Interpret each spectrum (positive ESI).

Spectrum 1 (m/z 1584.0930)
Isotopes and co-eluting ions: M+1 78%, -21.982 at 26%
184.073=1000 = C5H15NO4P+
1584.093=663 = precursor
124.999=142 = C2H6O4P+
804.554=53
780.553=51
176.003=26
Ion formula probably C90H157N2O16P2+. Elutes at 478 s. CE 32.

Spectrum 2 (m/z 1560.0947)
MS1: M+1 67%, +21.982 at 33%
184.073=1000 = C5H15NO4P+
1560.093=726 = precursor
124.999=137 = C2H6O4P+
780.554=81
185.076=29
173.336=28
Tentatively the lipid PC 36:5 (C44H78NO8P, [2M+H]+). This ion alone may not settle the call. Elutes at 479 s. CE 32.

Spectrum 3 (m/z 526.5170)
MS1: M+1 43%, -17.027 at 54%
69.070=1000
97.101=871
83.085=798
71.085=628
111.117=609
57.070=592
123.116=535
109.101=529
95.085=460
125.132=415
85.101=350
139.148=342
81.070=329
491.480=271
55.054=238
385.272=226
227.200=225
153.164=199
Precursor loses H2O + NH3 to 491.480. By mass alone: 153.164 C11H21+, 139.148 C10H19+, 125.132 C9H17+, 111.117 C8H15+, 109.101 C8H13+, 97.101 C7H13+, 95.085 C7H11+, 85.101 C6H13+, 83.085 C6H11+, 81.070 C6H9+, 71.085 C5H11+, 69.070 C5H9+, 57.070 C4H9+, 55.054 C4H7+. Formula candidates: C33H68NO3+ (93% of fragment height). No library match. Elutes at 479 s. CE 32.

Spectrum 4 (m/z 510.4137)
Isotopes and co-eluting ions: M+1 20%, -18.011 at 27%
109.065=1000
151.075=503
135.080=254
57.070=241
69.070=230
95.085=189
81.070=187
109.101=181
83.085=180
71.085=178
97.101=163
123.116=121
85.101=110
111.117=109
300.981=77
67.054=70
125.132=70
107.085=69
Formula candidates: C30H56NO5+ (97% of fragment height). Under C30H56NO5+: peaks explained: 151.075 C9H11O2+, 135.080 C9H11O+, 125.132 C9H17+, 111.117 C8H15+, 109.101 C8H13+, 109.065 C7H9O+, 107.085 C8H11+, 97.101 C7H13+, 95.085 C7H11+, 85.101 C6H13+, 83.085 C6H11+, 81.070 C6H9+, 71.085 C5H11+, 69.070 C5H9+, 67.054 C5H7+, 57.070 C4H9+. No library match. Elutes at 479 s. CE 32.

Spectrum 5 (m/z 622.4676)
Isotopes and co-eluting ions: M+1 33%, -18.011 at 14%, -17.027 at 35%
123.117=1000
95.049=895 = C6H7O+
81.070=677 = C6H9+
95.085=657 = C7H11+
573.451=543
109.101=540 = C8H13+
109.065=494 = C7H9O+
67.054=444 = C5H7+
107.085=349 = C8H11+
93.070=348 = C7H9+
83.085=333 = C6H11+
121.101=323
69.070=318 = C5H9+
57.070=302 = C4H9+
55.054=295 = C4H7+
119.085=282 = C9H11+
91.054=267 = C7H7+
79.054=261 = C6H7+
Ion formula probably C36H64NO7+. Elutes at 480 s. CE 32.

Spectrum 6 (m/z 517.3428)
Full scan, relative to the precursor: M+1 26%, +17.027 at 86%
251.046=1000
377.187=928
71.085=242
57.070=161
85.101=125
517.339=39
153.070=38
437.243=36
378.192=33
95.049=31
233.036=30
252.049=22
By mass alone: 85.101 C6H13+, 71.085 C5H11+, 57.070 C4H9+. Formula candidates: C33H45N2O3+ (87% of fragment height). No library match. Elutes at 480 s. CE 32.

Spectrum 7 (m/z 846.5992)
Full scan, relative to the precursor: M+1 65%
184.073=1000 = C5H15NO4P+
846.601=286 = precursor
86.096=197 = C5H12N+
125.000=115 = C2H6O4P+
60.081=36
651.526=23
104.107=20
Ion formula probably C49H85NO8P+. Class: Glycerophospholipids. Elutes at 481 s. CE 32.

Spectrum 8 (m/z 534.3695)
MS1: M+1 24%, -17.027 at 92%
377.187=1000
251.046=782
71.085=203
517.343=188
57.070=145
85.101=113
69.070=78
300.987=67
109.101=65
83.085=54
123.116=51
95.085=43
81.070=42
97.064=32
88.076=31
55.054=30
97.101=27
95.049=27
Precursor loses NH3 to 517.343. By mass alone: 109.101 C8H13+, 85.101 C6H13+, 83.085 C6H11+, 71.085 C5H11+, 69.070 C5H9+, 57.070 C4H9+. Formula candidates: C33H48N3O3+ (93% of fragment height). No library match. Elutes at 481 s. CE 32.

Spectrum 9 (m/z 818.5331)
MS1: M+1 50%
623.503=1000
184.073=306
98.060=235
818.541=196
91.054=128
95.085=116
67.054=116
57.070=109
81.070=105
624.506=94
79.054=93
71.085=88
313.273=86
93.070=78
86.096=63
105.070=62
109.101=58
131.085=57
By mass alone: 131.085 C10H11+, 109.101 C8H13+, 105.070 C8H9+, 95.085 C7H11+, 93.070 C7H9+, 91.054 C7H7+, 86.096 C5H12N+, 81.070 C6H9+, 79.054 C6H7+, 71.085 C5H11+, 67.054 C5H7+, 57.070 C4H9+. Formula: undetermined. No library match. Elutes at 481 s. CE 32.

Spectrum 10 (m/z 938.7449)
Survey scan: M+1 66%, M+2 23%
461.361=1000 = C29H49O4+
85.101=950 = C6H13+
71.085=708 = C5H11+
149.023=646 = C8H5O3+
99.117=148 = C7H15+
83.085=106 = C6H11+
141.164=98 = C10H21+
184.073=80
95.086=70 = C7H11+
300.996=61
213.168=59
303.196=57 = C19H27O3+
307.189=51 = C18H27O4+
109.101=49 = C8H13+
69.070=47 = C5H9+
81.070=47 = C6H9+
462.363=41
321.206=39
C58H100NO8+; most likely C29H48O4 as [2M+NH4]+. No structure assigned. This ion alone may not settle the call. Elutes at 481 s. CE 32.

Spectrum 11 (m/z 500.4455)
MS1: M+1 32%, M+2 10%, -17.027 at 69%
81.070=1000 = C6H9+
95.085=768 = C7H11+
109.101=568 = C8H13+
69.070=458 = C5H9+
121.101=358
149.132=345 = C11H17+
93.070=336 = C7H9+
99.044=314 = C5H7O2+
107.085=288 = C8H11+
123.117=274
135.117=268 = C10H15+
147.117=243 = C11H15+
119.085=217 = C9H11+
141.091=209 = C8H13O2+
55.054=203 = C4H7+
83.085=191 = C6H11+
159.117=184 = C12H15+
57.070=175 = C4H9+
C33H58NO2+; most likely C33H54O2 as [M+NH4]+. No structure assigned. Elutes at 481 s. CE 32.

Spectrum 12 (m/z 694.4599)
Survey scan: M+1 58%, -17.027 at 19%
677.434=1000 = C42H62O5P+ (loss of NH3)
565.307=349 = C34H46O5P+
621.371=303 = C38H54O5P+ (loss of C4H11N)
379.109=250
57.070=192 = C4H9+
303.078=168 = C16H16O4P+
547.296=142
491.233=135
415.202=134 = C24H32O4P+
435.171=129
509.244=128 = C30H38O5P+
603.359=115
397.119=109 = C22H22O5P+
678.436=70
659.422=61 = C42H60O4P+ (loss of H2O + NH3)
359.140=57
147.080=43 = C10H11O+
495.267=42 = C30H40O4P+
Ion formula probably C42H65NO5P+. Elutes at 482 s. CE 32.

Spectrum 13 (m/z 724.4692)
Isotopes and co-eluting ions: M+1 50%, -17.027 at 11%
707.444=1000 = C43H64O6P+ (loss of NH3)
549.312=455 = C34H46O4P+
381.124=434
661.438=389 = C42H62O4P+ (loss of CH5NO2)
605.375=375 = C38H54O4P+
493.249=298 = C30H38O4P+
437.187=281 = C26H30O4P+
539.255=279 = C31H40O6P+
595.318=230 = C35H48O6P+
57.070=187 = C4H9+
339.078=160
651.380=154 = C39H56O6P+ (loss of C4H11N)
647.421=144 = C41H60O4P+ (loss of C2H7NO2)
327.077=88 = C18H16O4P+
184.073=77 = C5H15NO4P+
708.449=59
383.139=52 = C22H24O4P+
395.139=49 = C23H24O4P+
Ion formula probably C43H67NO6P+. Elutes at 482 s. CE 32.

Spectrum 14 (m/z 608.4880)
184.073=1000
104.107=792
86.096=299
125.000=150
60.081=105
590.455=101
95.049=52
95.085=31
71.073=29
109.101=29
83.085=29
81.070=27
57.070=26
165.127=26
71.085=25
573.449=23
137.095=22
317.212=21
By mass alone: 104.107 C5H14NO+, 86.096 C5H12N+, 60.081 C3H10N+. Commonly read as 104.107 (choline), though other structures fit. Formula: undetermined. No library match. The spectrum may be mixed. Elutes at 483 s. CE 32.

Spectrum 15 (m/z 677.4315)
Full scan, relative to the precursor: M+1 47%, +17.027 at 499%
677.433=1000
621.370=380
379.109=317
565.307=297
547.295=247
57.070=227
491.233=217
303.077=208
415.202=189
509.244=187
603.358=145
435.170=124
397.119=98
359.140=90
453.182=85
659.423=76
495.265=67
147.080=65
Precursor loses H2O to 659.423, C4H8 to 621.370. By mass alone: 57.070 C4H9+. Formula candidates: C42H62O5P+ (100% of fragment height). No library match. Elutes at 483 s. CE 32.

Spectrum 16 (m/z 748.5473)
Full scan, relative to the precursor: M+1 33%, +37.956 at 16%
184.073=1000 = C5H15NO4P+
748.549=339 = precursor
86.096=203 = C5H12N+
124.999=116 = C2H6O4P+
607.470=55 = C33H68O7P+
60.081=46 = C3H10N+
104.107=24
Probably PC 32:1;O, C40H78NO9P, as [M+H]+. Elutes at 483 s. CE 32.

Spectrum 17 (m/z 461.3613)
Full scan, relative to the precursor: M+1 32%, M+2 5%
85.101=1000 = C6H13+
57.070=851 = C4H9+
71.085=832 = C5H11+
149.023=594 = C8H5O3+
99.117=169 = C7H15+
141.163=95 = C10H21+
212.886=53
167.033=37
155.179=35
83.085=31
307.190=30
321.205=29
461.361=28 = precursor
300.991=25
289.177=20
[M+H]+ of C29H48O4; a weak lead is CC(C)CCCCCCCCOC(=O)c1ccccc1C(=O)OCCCCCCCC(C)C or something close to it. Elutes at 484 s. CE 32.
Possible structures for C29H48O4 [M+H]+ (probability): 0.08 CC(C)CCCCCCCCOC(=O)c1ccccc1C(=O)OCCCCCCCC(C)C; 0.08 1-O-decyl 2-O-undecyl benzene-1,2-dicarboxylate, CCCCCCCCCCCOC(=O)c1ccccc1C(=O)OCCCCCCCCCC; 0.05 CC(C)CCCCCCCCCCOC(=O)c1ccccc1C(=O)OCCCCCC(C)C; 0.04 1-O-decyl 2-O-(9-methyldecyl) benzene-1,2-dicarboxylate, CCCCCCCCCCOC(=O)c1ccccc1C(=O)OCCCCCCCCC(C)C; 0.03 2-O-(8-methylnonyl) 1-O-undecyl benzene-1,2-dicarboxylate, CCCCCCCCCCCOC(=O)c1ccccc1C(=O)OCCCCCCCC(C)C; 0.72 something else

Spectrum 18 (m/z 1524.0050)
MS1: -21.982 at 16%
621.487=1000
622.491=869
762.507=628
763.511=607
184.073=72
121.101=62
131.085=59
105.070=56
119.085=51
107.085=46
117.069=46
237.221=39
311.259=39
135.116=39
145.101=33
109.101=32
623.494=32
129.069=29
Ion formula C86H145N2O16P2+; adduct and structure open. This ion alone may not settle the call. Some main peaks are unassigned, so the spectrum may be mixed. Elutes at 485 s. CE 32.

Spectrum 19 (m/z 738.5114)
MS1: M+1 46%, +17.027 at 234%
597.487=1000 = C39H65O4+
184.073=253 = C5H15NO4P+
81.070=180 = C6H9+
721.459=161
67.054=160 = C5H7+
95.085=146 = C7H11+
661.438=119
93.070=112 = C7H9+
549.312=97
79.054=92 = C6H7+
381.124=89 = C22H22O4P+
605.375=82
493.250=68
121.101=62
437.187=60
109.101=58 = C8H13+
598.490=56
107.085=49 = C8H11+
Ion formula probably C41H73NO8P+. Elutes at 486 s. CE 32.

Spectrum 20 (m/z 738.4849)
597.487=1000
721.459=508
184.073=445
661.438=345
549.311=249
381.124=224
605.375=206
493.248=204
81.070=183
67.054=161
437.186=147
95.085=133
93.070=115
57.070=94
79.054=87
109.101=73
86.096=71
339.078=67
Precursor loses NH3 to 721.459. By mass alone: 109.101 C8H13+, 95.085 C7H11+, 93.070 C7H9+, 86.096 C5H12N+, 81.070 C6H9+, 79.054 C6H7+, 67.054 C5H7+, 57.070 C4H9+. Formula candidates: C44H69NO6P+ (100% of fragment height); C46H64N3O5+ (100% of fragment height). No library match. The spectrum may be mixed. Elutes at 487 s. CE 32.

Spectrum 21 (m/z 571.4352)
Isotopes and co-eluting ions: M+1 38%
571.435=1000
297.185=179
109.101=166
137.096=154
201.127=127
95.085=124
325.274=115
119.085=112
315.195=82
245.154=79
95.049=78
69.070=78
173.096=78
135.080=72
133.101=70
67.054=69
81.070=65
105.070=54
Formula candidates: C36H59O5+ (100% of fragment height). Under C36H59O5+: assigned ions: 325.274 C20H37O3+, 315.195 C20H27O3+, 297.185 C20H25O2+, 245.154 C16H21O2+, 201.127 C14H17O+, 173.096 C12H13O+, 137.096 C9H13O+, 135.080 C9H11O+, 133.101 C10H13+, 119.085 C9H11+, 109.101 C8H13+, 105.070 C8H9+, 95.085 C7H11+, 95.049 C6H7O+, 81.070 C6H9+, 69.070 C5H9+, 67.054 C5H7+. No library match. Elutes at 488 s. CE 32.

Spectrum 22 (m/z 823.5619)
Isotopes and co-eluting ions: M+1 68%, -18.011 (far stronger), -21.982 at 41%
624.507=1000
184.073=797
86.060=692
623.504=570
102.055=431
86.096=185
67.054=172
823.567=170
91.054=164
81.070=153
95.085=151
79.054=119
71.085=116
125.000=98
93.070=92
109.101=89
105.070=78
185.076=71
Probably PC 38:6;O, C46H80NO9P, as [M+H]+. What was isolated is the M+1 isotope of that ion. Elutes at 488 s. CE 32.

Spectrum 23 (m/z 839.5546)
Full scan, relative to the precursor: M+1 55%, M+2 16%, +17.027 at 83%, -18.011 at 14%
623.503=1000
102.055=309 = C4H8NO2+
95.085=94 = C7H11+
624.507=89
91.054=85 = C7H7+
67.054=84 = C5H7+
81.070=80 = C6H9+
79.054=73 = C6H7+
71.085=69 = C5H11+
93.070=63 = C7H9+
184.073=51 = C5H15NO4P+
131.085=44 = C10H11+
85.101=44 = C6H13+
117.070=43 = C9H9+
119.085=41 = C9H11+
105.070=41 = C8H9+
109.101=40
83.085=39
Ion formula probably C45H80N2O10P+. Elutes at 489 s. CE 32.
Possible structures for C45H76NO10P [M+NH4]+ (probability): 0.16 CCC=CCC=CCC=CCC=CCC=CCC=CCCC(=O)OC(COC(=O)CCCCCCCCCCCCCCC)COP(=O)(O)OCCNCC(=O)O (in silico); 0.84 something else

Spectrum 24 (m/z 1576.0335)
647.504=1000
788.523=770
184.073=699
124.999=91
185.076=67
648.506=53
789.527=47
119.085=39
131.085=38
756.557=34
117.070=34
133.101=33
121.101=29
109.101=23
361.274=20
Ion formula probably C90H149N2O16P2+. This ion alone may not settle the call. Some main peaks are unassigned, so the spectrum may be mixed. Elutes at 489 s. CE 32.

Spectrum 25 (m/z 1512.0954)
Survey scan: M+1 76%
184.073=1000 = C5H15NO4P+
1512.095=710 = precursor
124.999=127 = C2H6O4P+
756.554=80
168.003=26
185.076=20
[2M+H]+ of PC 34:3, C42H78NO8P. This ion alone may not settle the call. Elutes at 490 s. CE 32.

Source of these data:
Organism: Mus musculus
Instrument: Thermo Q Exactive HF hybrid Orbitrap
Medium: standard chow diet
Material: liver
Title: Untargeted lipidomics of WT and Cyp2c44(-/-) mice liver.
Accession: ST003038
